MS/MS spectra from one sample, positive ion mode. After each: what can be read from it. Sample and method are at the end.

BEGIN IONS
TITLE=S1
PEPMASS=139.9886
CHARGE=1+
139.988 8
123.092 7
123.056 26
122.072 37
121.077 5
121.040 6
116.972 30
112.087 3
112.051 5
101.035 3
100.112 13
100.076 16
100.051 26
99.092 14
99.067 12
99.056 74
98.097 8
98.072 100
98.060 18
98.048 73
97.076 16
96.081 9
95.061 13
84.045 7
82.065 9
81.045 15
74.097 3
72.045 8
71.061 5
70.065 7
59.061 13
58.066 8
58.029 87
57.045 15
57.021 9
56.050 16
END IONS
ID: No formula scored well. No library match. RT = 362 s

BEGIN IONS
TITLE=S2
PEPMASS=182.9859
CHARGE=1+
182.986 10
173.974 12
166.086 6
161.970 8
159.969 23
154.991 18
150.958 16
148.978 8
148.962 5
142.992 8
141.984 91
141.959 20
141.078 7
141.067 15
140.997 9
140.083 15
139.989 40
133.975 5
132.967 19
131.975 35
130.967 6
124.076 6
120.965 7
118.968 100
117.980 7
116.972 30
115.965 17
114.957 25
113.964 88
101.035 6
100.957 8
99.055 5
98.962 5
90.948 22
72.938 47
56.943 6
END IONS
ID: Likely inorganic or metal-containing ion. Confidence 0.80. RT = 370 s

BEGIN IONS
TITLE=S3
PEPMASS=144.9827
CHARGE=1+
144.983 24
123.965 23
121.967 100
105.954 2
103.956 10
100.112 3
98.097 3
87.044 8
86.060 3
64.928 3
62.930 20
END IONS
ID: Likely inorganic or metal-containing ion. Confidence 0.80. RT = 368 s

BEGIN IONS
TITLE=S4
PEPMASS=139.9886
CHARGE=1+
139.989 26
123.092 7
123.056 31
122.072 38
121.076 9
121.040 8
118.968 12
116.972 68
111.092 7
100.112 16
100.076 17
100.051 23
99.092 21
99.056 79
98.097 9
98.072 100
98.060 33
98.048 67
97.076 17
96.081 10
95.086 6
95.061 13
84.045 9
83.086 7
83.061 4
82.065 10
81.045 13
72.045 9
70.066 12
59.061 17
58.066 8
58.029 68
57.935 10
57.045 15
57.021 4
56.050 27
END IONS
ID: No formula scored well. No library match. RT = 373 s

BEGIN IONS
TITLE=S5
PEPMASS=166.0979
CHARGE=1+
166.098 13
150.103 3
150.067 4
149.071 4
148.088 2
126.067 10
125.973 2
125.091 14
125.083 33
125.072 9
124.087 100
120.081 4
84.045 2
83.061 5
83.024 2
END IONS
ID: C8H12N3O+; most likely C8H11N3O as [M+H]+. No structure assigned. Confidence 0.88. RT = 379 s.
Assigned peaks: m/z 166.098 precursor; m/z 150.067 C7H8N3O+; m/z 149.071 C8H9N2O+; m/z 126.067 C5H8N3O+; m/z 125.072 C6H9N2O+; m/z 124.087 C6H10N3+; m/z 83.061 C4H7N2+
Structure candidates for C8H11N3O [M+H]+, most likely first: N-(2,5-dimethylpyrimidin-4-yl)acetamide, CC(=O)Nc1nc(C)ncc1C (in silico): 0.09; CC(=O)Nc1cnc(C)nc1C (in silico): 0.04; CC(=O)Nc1nc(C)cnc1C (in silico): 0.04; other: 0.83

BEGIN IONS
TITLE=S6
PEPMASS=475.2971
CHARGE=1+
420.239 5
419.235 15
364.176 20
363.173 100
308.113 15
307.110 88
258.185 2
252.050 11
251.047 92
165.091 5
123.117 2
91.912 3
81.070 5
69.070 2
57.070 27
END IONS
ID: C28H44O4P+; most likely C28H43O4P as [M+H]+. No structure assigned. Confidence 0.89. RT = 380 s.
Assigned peaks: m/z 419.235 C24H36O4P+; m/z 363.173 C20H28O4P+; m/z 307.110 C16H20O4P+; m/z 251.047 C12H12O4P+; m/z 81.070 C6H9+; m/z 57.070 C4H9+
Structure candidates for C28H43O4P [M+H]+, most likely first: bis(2,4-ditert-butylphenyl) hydrogen phosphate, CC(C)(C)c1ccc(OP(=O)(O)Oc2ccc(C(C)(C)C)cc2C(C)(C)C)c(C(C)(C)C)c1: 0.30; bis(2,6-ditert-butylphenyl) hydrogen phosphate, CC(C)(C)c1cccc(C(C)(C)C)c1OP(=O)(O)Oc1c(C(C)(C)C)cccc1C(C)(C)C: 0.07; CC(C)(C)CC(C)(C)c1ccc(OP(=O)(O)Oc2ccc(C(C)(C)CC(C)(C)C)cc2)cc1: 0.04; bis(3,5-ditert-butylphenyl) hydrogen phosphate, CC(C)(C)c1cc(OP(=O)(O)Oc2cc(C(C)(C)C)cc(C(C)(C)C)c2)cc(C(C)(C)C)c1: 0.03; other: 0.56

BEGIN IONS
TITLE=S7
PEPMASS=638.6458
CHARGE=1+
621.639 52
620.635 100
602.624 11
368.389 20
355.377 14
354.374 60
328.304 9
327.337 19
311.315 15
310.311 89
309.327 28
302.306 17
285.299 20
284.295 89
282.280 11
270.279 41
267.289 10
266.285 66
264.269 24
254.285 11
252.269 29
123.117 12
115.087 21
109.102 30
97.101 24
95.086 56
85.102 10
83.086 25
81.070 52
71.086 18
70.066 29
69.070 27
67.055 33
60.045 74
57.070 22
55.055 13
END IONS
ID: C41H84NO3+; most likely C41H83NO3 as [M+H]+. No structure assigned. This scan alone may not settle the call. Confidence 0.86. RT = 372 s.
Assigned peaks: m/z 620.635 C41H82NO2+; m/z 602.624 C41H80NO+; m/z 368.389 C24H50NO+; m/z 354.374 C23H48NO+; m/z 310.311 C20H40NO+; m/z 302.306 C18H40NO2+; m/z 284.295 C18H38NO+; m/z 282.280 C18H36NO+; m/z 270.279 C17H36NO+; m/z 266.285 C18H36N+; m/z 264.269 C18H34N+; m/z 254.285 C17H36N+; m/z 252.269 C17H34N+; m/z 123.117 C9H15+; m/z 109.102 C8H13+; m/z 97.101 C7H13+; m/z 95.086 C7H11+; m/z 85.102 C6H13+; m/z 83.086 C6H11+; m/z 81.070 C6H9+; m/z 71.086 C5H11+; m/z 70.066 C4H8N+; m/z 69.070 C5H9+; m/z 67.055 C5H7+; m/z 60.045 C2H6NO+; m/z 57.070 C4H9+; m/z 55.055 C4H7+

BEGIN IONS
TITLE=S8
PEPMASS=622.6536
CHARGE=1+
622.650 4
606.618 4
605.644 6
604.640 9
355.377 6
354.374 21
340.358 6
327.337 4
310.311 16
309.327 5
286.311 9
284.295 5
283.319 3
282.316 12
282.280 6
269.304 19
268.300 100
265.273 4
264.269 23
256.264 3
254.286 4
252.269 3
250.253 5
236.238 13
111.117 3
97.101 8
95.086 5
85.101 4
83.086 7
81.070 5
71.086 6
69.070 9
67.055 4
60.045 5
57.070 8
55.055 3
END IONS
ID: Low-mass fragments fit 97.101 C7H13+, 83.086 C6H11+, 81.070 C6H9+, 71.086 C5H11+, 69.070 C5H9+, 60.045 C2H6NO+, 57.070 C4H9+. No formula scored well. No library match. RT = 371 s

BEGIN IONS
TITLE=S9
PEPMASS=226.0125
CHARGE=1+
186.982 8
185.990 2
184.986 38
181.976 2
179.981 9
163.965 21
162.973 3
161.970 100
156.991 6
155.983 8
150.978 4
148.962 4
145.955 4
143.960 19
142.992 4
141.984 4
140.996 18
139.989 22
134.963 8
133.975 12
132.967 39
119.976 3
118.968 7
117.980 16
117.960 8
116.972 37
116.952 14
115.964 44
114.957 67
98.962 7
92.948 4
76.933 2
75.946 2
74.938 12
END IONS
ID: Likely inorganic or metal-containing ion. Confidence 0.80. RT = 375 s

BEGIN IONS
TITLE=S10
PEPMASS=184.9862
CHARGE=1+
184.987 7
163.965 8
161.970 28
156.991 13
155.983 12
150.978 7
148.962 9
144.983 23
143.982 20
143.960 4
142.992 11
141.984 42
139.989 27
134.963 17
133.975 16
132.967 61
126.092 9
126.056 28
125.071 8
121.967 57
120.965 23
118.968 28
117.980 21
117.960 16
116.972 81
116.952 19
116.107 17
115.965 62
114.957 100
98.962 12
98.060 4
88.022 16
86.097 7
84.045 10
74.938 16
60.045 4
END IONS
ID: Likely inorganic or metal-containing ion. Confidence 0.80. RT = 364 s

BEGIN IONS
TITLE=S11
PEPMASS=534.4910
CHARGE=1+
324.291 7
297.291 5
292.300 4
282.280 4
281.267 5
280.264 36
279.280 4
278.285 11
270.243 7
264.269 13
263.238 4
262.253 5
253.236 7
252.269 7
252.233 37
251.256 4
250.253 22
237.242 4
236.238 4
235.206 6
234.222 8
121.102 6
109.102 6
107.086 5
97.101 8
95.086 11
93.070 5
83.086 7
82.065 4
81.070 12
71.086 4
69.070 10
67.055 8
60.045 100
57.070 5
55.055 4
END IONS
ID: Ion formula probably C34H64NO3+. The call may need more than this one scan. Confidence 0.62. RT = 370 s.
Assigned peaks: m/z 324.291 C20H38NO2+; m/z 280.264 C18H34NO+; m/z 278.285 C19H36N+; m/z 270.243 C16H32NO2+; m/z 264.269 C18H34N+; m/z 262.253 C18H32N+; m/z 252.269 C17H34N+; m/z 252.233 C16H30NO+; m/z 250.253 C17H32N+; m/z 236.238 C16H30N+; m/z 235.206 C16H27O+; m/z 234.222 C16H28N+; m/z 121.102 C9H13+; m/z 109.102 C8H13+; m/z 107.086 C8H11+; m/z 97.101 C7H13+; m/z 95.086 C7H11+; m/z 93.070 C7H9+; m/z 83.086 C6H11+; m/z 82.065 C5H8N+; m/z 81.070 C6H9+; m/z 69.070 C5H9+; m/z 67.055 C5H7+; m/z 60.045 C2H6NO+; m/z 57.070 C4H9+

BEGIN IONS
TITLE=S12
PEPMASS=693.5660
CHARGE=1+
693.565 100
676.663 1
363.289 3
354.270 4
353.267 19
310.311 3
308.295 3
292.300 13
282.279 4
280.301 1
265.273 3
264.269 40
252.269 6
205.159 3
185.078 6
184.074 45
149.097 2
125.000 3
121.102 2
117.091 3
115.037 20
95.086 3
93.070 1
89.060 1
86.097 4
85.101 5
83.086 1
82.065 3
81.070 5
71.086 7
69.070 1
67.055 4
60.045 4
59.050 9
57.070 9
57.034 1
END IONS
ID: Low-mass fragments fit 149.097 C10H13O+, 117.091 C6H13O2+, 95.086 C7H11+, 86.097 C5H12N+, 85.101 C6H13+, 82.065 C5H8N+, 81.070 C6H9+, 71.086 C5H11+, 67.055 C5H7+, 60.045 C2H6NO+, 59.050 C3H7O+, 57.070 C4H9+. No formula scored well. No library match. RT = 373 s

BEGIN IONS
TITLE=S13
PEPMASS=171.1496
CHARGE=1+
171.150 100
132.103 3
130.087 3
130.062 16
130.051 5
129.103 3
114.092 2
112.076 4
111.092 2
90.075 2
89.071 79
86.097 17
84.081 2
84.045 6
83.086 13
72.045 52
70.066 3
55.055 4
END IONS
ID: C9H19N2O+; most likely C9H18N2O as [M+H]+. No structure assigned. Confidence 0.90. RT = 371 s.
Assigned peaks: m/z 171.150 precursor; m/z 112.076 C6H10NO+; m/z 89.071 C3H9N2O+; m/z 86.097 C5H12N+; m/z 84.045 C4H6NO+; m/z 83.086 C6H11+; m/z 72.045 C3H6NO+; m/z 55.055 C4H7+
Structure candidates for C9H18N2O [M+H]+, most likely first: 3-Cyclohexyl-1,1-dimethylurea, CN(C)C(=O)NC1CCCCC1: 0.45; other: 0.55

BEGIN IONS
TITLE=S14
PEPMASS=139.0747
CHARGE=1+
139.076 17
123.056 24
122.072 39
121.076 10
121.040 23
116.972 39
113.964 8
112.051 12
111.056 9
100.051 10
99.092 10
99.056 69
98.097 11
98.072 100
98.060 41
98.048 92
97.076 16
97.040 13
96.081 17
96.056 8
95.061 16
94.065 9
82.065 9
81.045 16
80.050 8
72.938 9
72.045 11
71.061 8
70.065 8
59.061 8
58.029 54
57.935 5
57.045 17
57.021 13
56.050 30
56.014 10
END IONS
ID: Low-mass fragments fit 123.056 C6H7N2O+, 122.072 C6H8N3+, 112.051 C4H6N3O+, 111.056 C5H7N2O+, 100.051 C3H6N3O+, 99.056 C4H7N2O+, 98.072 C4H8N3+, 98.060 C5H8NO+, 97.076 C5H9N2+, 97.040 C4H5N2O+, 96.056 C4H6N3+, 95.061 C5H7N2+, 94.065 C6H8N+, 82.065 C5H8N+, 81.045 C4H5N2+, 80.050 C5H6N+, 72.045 C3H6NO+, 71.061 C3H7N2+, 70.065 C4H8N+, 59.061 C2H7N2+. No formula scored well. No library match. RT = 364 s

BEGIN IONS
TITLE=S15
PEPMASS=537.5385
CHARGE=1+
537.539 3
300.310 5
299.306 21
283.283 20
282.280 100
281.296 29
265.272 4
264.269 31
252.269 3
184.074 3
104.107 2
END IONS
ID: Ion formula probably C34H69N2O2+. Confidence 0.63. RT = 373 s.
Assigned peaks: m/z 537.539 precursor; m/z 299.306 C18H39N2O+; m/z 282.280 C18H36NO+; m/z 281.296 C18H37N2+; m/z 264.269 C18H34N+
Structure candidates for C34H68N2O2 [M+H]+, most likely first: N-[2-(hexadecanoylamino)ethyl]hexadecanamide, CCCCCCCCCCCCCCCC(=O)NCCNC(=O)CCCCCCCCCCCCCCC: 0.33; N-(2-aminoethyl)-N-hexadecanoylhexadecanamide, CCCCCCCCCCCCCCCC(=O)N(CCN)C(=O)CCCCCCCCCCCCCCC: 0.04; other: 0.63

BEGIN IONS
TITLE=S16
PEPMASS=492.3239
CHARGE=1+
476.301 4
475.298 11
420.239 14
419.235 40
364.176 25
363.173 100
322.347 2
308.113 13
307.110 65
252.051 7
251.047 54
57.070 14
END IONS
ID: [M+NH4]+ of C28H43O4P; best candidate, uncertain: bis(2,4-ditert-butylphenyl) hydrogen phosphate, CC(C)(C)c1ccc(OP(=O)(O)Oc2ccc(C(C)(C)C)cc2C(C)(C)C)c(C(C)(C)C)c1. Confidence 0.64. RT = 368 s.
Assigned peaks: m/z 475.298 C28H44O4P+; m/z 419.235 C24H36O4P+; m/z 363.173 C20H28O4P+; m/z 307.110 C16H20O4P+; m/z 251.047 C12H12O4P+; m/z 57.070 C4H9+
Structure candidates for C28H43O4P [M+NH4]+, most likely first: bis(2,4-ditert-butylphenyl) hydrogen phosphate, CC(C)(C)c1ccc(OP(=O)(O)Oc2ccc(C(C)(C)C)cc2C(C)(C)C)c(C(C)(C)C)c1: 0.64; bis(2,6-ditert-butylphenyl) hydrogen phosphate, CC(C)(C)c1cccc(C(C)(C)C)c1OP(=O)(O)Oc1c(C(C)(C)C)cccc1C(C)(C)C: 0.04; bis(3,5-ditert-butylphenyl) hydrogen phosphate, CC(C)(C)c1cc(OP(=O)(O)Oc2cc(C(C)(C)C)cc(C(C)(C)C)c2)cc(C(C)(C)C)c1: 0.03; other: 0.29

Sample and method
Species: Mus musculus
MS platform: Q-Exactive
Sample metadata: material: feces
Title: assorted dataset
